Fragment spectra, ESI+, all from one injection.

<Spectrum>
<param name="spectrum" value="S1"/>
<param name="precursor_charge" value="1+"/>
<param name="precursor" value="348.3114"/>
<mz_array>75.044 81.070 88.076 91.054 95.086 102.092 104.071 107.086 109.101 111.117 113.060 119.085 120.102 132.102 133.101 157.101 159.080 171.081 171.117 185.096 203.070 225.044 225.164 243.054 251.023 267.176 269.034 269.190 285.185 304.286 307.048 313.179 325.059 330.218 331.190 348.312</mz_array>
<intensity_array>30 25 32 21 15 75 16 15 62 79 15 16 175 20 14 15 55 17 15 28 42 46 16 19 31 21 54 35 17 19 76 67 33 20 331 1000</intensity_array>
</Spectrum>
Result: Ion C19H42NO4+, likely [M]+ of C19H42NO4; structure open. RT 537 s.

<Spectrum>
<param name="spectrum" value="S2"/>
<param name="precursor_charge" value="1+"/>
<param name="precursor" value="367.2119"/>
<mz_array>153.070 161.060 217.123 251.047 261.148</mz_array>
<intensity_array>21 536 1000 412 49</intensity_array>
<annotation>"" "C10H9O2+" "C14H17O2+" "" "C16H21O3+"</annotation>
</Spectrum>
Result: Ion C20H31O6+, likely [M+H]+ of C20H30O6; structure open. RT 544 s.

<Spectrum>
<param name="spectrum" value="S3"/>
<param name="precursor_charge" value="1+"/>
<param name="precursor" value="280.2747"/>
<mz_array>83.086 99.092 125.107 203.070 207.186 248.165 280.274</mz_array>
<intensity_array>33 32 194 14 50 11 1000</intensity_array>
<annotation>"C6H11+" "C5H11N2+" "C7H13N2+" "" "C13H23N2+ (C4H11N lost)" "" "precursor"</annotation>
</Spectrum>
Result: Tentative composition C17H34N3+. RT 520 s.

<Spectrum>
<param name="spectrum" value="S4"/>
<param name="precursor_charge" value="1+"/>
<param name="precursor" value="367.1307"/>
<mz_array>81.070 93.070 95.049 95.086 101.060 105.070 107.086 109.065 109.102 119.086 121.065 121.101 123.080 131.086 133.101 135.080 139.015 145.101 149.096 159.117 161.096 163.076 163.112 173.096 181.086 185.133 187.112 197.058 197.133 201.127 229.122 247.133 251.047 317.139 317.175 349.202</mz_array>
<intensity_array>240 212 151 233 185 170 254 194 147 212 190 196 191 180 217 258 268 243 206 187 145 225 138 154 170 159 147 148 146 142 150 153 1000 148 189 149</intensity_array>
<annotation>"C6H9+" "C7H9+" "C6H7O+" "C7H11+" "C5H9O2+" "C8H9+" "C8H11+" "C7H9O+" "C8H13+" "C9H11+" "C8H9O+" "C9H13+" "C8H11O+" "C10H11+" "C10H13+" "C9H11O+" "C5H8KO2+" "C11H13+" "C10H13O+" "C12H15+" "C11H13O+" "C10H11O2+" "C11H15O+" "C12H13O+" "C10H13O3+" "C14H17+" "C13H15O+" "C8H14KO3+" "C15H17+" "C14H17O+" "C15H17O2+" "C15H19O3+" "C14H12KO2+" "" "" ""</annotation>
</Spectrum>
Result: Ion C20H24KO4+, likely [M+K]+ of C20H24O4; structure open. RT 526 s.

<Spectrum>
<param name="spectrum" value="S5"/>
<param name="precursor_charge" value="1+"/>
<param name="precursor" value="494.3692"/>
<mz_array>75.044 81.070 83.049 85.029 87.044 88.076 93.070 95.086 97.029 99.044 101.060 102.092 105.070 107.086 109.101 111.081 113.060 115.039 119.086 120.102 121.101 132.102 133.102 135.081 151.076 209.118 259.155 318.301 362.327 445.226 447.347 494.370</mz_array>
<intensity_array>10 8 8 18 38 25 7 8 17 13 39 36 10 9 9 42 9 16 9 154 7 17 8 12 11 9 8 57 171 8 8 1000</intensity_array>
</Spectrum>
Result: Losses from the precursor: C5H8O4 to 362.327. Ranked ion formulas (unconfirmed): C25H52NO8+, score 0.84. If C25H52NO8+: fragment formulas: 362.327 C20H44NO4+, 318.301 C18H40NO3+, 259.155 C13H23O5+, 209.118 C12H17O3+, 151.076 C9H11O2+, 135.081 C9H11O+, 133.102 C10H13+, 121.101 C9H13+, 119.086 C9H11+, 115.039 C5H7O3+, 113.060 C6H9O2+, 111.081 C7H11O+, 109.101 C8H13+, 107.086 C8H11+, 105.070 C8H9+, 101.060 C5H9O2+, 99.044 C5H7O2+, 97.029 C5H5O2+, 95.086 C7H11+, 93.070 C7H9+, 87.044 C4H7O2+, 85.029 C4H5O2+, 83.049 C5H7O+, 81.070 C6H9+, 75.044 C3H7O2+. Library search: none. RT 538 s.

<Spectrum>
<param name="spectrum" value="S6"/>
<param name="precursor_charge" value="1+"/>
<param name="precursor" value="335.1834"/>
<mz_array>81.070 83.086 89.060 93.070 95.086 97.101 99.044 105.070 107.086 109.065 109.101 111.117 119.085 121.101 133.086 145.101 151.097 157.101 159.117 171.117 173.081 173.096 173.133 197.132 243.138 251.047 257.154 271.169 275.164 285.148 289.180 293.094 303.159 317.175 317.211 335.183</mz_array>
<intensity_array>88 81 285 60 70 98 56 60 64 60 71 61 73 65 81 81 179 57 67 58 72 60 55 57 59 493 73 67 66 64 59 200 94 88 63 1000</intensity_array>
<annotation>"C6H9+" "C6H11+" "" "C7H9+" "C7H11+" "C7H13+" "C5H7O2+" "C8H9+" "C8H11+" "C7H9O+" "C8H13+" "C8H15+" "C9H11+" "C9H13+" "" "C11H13+" "C6H15O4+" "C12H13+" "C12H15+" "C13H15+" "C8H13O4+" "C12H13O+" "C13H17+" "C15H17+" "C16H19O2+ (CH9NaO3 lost)" "" "C17H21O2+ (H7NaO3 lost)" "" "C17H23O3+ (H5NaO2 lost)" "" "" "" "" "" "" "precursor"</annotation>
</Spectrum>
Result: Ion C17H28NaO5+, likely [M+Na]+ of C17H28O5; structure open. Another ion of the same compound would help confirm this. RT 533 s.

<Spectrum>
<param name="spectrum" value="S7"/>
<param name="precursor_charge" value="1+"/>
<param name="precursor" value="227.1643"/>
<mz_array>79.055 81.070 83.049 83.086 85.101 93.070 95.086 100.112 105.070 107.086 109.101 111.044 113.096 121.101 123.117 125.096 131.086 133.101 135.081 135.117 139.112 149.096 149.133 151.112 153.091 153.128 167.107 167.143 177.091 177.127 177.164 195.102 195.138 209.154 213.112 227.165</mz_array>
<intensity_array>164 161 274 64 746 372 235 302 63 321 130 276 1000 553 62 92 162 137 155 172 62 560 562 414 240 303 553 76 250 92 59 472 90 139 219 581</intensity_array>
<annotation>"C6H7+" "C6H9+" "C5H7O+" "C6H11+" "C6H13+" "C7H9+" "C7H11+" "" "C8H9+" "C8H11+" "C8H13+" "C6H7O2+" "C7H13O+" "C9H13+" "C9H15+" "C8H13O+" "C10H11+ (C3H12O3 lost)" "C10H13+ (C3H10O3 lost)" "" "C10H15+ (C3H8O3 lost)" "C9H15O+ (C4H8O2 lost)" "C10H13O+ (C3H10O2 lost)" "C11H17+ (C2H6O3 lost)" "C10H15O+ (C3H8O2 lost)" "C9H13O2+ (C4H10O lost)" "C10H17O+ (C3H6O2 lost)" "C10H15O2+ (C3H8O lost)" "C11H19O+ (C2H4O2 lost)" "" "C12H17O+ (CH6O2 lost)" "" "" "C12H19O2+ (CH4O lost)" "C13H21O2+ (H2O lost)" "" "precursor"</annotation>
</Spectrum>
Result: Ion C13H23O3+, likely [M+H]+ of C13H22O3; structure open. RT 525 s.

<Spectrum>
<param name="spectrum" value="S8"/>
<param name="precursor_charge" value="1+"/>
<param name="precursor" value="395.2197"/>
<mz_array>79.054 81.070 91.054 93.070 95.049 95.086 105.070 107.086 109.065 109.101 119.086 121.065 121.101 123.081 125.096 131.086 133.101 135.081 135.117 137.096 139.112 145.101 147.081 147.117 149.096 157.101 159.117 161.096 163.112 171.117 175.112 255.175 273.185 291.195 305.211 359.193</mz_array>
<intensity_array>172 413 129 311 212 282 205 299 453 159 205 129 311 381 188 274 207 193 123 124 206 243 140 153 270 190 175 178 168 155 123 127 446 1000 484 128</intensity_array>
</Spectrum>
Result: By mass alone: 171.117 C13H15+, 163.112 C11H15O+, 159.117 C12H15+, 157.101 C12H13+, 149.096 C10H13O+, 147.117 C11H15+, 145.101 C11H13+, 139.112 C9H15O+, 137.096 C9H13O+, 135.117 C10H15+, 135.081 C9H11O+, 133.101 C10H13+, 131.086 C10H11+, 125.096 C8H13O+, 123.081 C8H11O+, 121.101 C9H13+, 121.065 C8H9O+, 119.086 C9H11+, 109.101 C8H13+, 109.065 C7H9O+, 107.086 C8H11+, 105.070 C8H9+, 95.086 C7H11+, 95.049 C6H7O+, 93.070 C7H9+, 91.054 C7H7+, 81.070 C6H9+, 79.054 C6H7+. Ranked ion formulas (unconfirmed): C23H32NaO4+, score 0.13. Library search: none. RT 527 s.

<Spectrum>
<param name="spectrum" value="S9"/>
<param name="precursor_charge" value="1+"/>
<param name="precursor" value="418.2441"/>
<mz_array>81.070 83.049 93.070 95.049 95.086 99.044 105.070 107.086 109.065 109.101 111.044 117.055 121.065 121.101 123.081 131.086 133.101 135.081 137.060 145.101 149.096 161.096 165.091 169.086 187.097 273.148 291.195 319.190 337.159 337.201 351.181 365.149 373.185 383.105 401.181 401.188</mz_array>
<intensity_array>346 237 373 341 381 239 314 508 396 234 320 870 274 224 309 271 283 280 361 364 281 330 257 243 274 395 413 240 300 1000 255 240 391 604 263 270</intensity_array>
<annotation>"C6H9+" "C5H7O+" "C7H9+" "C6H7O+" "C7H11+" "C5H7O2+" "C8H9+" "C8H11+" "C7H9O+" "C8H13+" "C6H7O2+" "C5H9O3+" "C8H9O+" "C9H13+" "C8H11O+" "C10H11+" "C10H13+" "C9H11O+" "C8H9O2+" "C11H13+" "C10H13O+" "C11H13O+" "C10H13O2+" "C9H13O3+" "C9H15O4+" "C17H21O3+" "" "C19H27O4+ (CH9NO4 lost)" "" "C19H29O5+ (CH7NO3 lost)" "C19H27O6+ (CH9NO2 lost)" "" "C18H29O8+ (C2H7N lost)" "" "" ""</annotation>
</Spectrum>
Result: Ion C20H36NO8+, likely [M+NH4]+ of C20H32O8; structure open. This scan alone may not settle the call. RT 541 s.

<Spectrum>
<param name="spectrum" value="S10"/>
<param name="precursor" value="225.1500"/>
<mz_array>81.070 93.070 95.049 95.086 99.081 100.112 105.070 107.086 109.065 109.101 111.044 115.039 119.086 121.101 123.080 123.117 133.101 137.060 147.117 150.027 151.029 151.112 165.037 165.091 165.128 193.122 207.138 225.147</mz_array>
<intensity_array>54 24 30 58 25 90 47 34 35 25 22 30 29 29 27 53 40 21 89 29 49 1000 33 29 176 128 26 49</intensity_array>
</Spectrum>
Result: By mass alone: 165.128 C11H17O+, 151.112 C10H15O+, 147.117 C11H15+, 123.117 C9H15+, 95.086 C7H11+, 81.070 C6H9+. Formula: undetermined. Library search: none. RT 539 s.

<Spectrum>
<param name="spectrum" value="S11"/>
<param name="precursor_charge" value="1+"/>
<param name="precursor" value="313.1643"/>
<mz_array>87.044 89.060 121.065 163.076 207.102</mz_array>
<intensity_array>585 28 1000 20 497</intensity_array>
<annotation>"C4H7O2+" "" "C8H9O+" "" "C12H15O3+"</annotation>
</Spectrum>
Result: Ion C16H25O6+, likely [M+H]+ of C16H24O6; structure open. RT 528 s.
Possible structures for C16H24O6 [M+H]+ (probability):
COc1ccc(CCC(=O)OCCOCCOCCO)cc1 (in silico) (16%)
other (84%)

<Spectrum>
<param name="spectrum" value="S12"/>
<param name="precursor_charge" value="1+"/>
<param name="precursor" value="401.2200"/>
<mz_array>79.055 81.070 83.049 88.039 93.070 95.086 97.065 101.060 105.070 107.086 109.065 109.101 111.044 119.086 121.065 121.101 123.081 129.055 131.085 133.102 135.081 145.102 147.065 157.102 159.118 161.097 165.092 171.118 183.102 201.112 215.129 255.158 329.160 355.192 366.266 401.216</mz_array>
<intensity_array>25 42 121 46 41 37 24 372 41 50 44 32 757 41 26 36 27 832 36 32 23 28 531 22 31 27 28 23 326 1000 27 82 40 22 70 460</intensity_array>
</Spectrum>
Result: The ion at 201.112 would be the monomer if this is a proton-bound dimer. By mass alone: 147.065 C6H11O4+, 129.055 C6H9O3+, 111.044 C6H7O2+, 107.086 C8H11+, 101.060 C5H9O2+, 83.049 C5H7O+. Formula: undetermined. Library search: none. RT 525 s.

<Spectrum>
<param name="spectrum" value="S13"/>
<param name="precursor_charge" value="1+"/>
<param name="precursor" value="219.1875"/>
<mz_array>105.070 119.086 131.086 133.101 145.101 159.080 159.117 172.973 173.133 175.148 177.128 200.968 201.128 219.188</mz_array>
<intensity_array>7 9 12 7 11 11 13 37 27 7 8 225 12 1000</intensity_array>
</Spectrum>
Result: By mass alone: 173.133 C13H17+, 159.117 C12H15+, 145.101 C11H13+, 131.086 C10H11+. Formula: undetermined. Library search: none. RT 523 s.

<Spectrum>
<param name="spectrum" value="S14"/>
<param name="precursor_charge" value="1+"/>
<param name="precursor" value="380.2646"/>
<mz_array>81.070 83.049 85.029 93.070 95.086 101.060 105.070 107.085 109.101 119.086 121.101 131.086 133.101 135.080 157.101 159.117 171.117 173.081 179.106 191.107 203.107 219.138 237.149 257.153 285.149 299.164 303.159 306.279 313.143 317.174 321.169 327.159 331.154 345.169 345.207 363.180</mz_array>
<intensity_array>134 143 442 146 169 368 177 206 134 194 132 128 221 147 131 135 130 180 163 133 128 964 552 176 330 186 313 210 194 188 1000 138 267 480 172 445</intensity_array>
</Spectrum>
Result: Tentative composition C18H38NO7+. RT 524 s.

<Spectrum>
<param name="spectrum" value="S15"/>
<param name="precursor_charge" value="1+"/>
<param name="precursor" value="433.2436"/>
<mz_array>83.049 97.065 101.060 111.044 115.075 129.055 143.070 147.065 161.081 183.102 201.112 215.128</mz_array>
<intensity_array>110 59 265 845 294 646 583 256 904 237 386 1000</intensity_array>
<annotation>"C5H7O+" "C6H9O+" "C5H9O2+" "C6H7O2+" "C6H11O2+" "C6H9O3+" "C7H11O3+" "C6H11O4+" "C7H13O4+" "C10H15O3+" "C10H17O4+" "C11H19O4+"</annotation>
</Spectrum>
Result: Ion C21H37O9+, likely [M+H]+ of C21H36O9; structure open. RT 526 s.

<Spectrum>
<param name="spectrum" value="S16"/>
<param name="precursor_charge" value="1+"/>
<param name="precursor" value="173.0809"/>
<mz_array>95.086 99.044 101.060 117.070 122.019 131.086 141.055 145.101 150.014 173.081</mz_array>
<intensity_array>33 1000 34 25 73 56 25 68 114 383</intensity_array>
<annotation>"" "C5H7O2+ (C3H6O2 lost)" "" "" "" "" "" "" "" "precursor"</annotation>
</Spectrum>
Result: Tentative composition C8H13O4+. RT 524 s.

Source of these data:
Source given for the study: environmental samples
Instrument: Q Exactive
Setting: coral reef, Moorea
Extract: solid-phase extraction (PPL)
Material: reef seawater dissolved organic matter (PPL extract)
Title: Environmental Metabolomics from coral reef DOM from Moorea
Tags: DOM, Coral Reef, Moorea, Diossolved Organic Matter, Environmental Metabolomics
